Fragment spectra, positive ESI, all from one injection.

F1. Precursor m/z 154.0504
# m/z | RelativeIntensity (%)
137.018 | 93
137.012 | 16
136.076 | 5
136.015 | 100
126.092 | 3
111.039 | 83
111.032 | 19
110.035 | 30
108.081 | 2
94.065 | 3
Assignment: Low-mass fragments fit 110.035 C4H4N3O+. Formula: undetermined. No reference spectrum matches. Collision energy 40.

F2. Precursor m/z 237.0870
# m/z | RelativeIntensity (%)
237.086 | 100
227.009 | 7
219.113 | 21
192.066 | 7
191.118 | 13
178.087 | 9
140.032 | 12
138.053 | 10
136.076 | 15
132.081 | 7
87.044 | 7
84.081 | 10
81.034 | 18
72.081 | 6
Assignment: Tentative composition C11H13N2O4+. A better scan would help confirm this. Collision energy 30.
Peak formulas, by exact mass: m/z 237.086 C11H13N2O4+ precursor; m/z 192.066 C10H10NO3+ loss of CH3NO; m/z 178.087 C10H12NO2+ loss of CHNO2; m/z 136.076 C8H10NO+; m/z 132.081 C9H10N+; m/z 87.044 C4H7O2+; m/z 84.081 C5H10N+; m/z 81.034 C5H5O+

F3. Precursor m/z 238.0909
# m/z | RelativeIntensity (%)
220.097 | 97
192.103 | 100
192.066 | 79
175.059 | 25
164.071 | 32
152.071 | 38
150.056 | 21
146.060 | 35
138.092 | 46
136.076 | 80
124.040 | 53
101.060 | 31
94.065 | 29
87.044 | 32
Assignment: Tentative composition C11H13N2O4+. What was isolated is the M+1 isotope of that ion. Collision energy 30.

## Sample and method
Instrument: Thermo Orbitrap Exploris 480
Clinical group: ME/CFS patient
Material: feces
Extract: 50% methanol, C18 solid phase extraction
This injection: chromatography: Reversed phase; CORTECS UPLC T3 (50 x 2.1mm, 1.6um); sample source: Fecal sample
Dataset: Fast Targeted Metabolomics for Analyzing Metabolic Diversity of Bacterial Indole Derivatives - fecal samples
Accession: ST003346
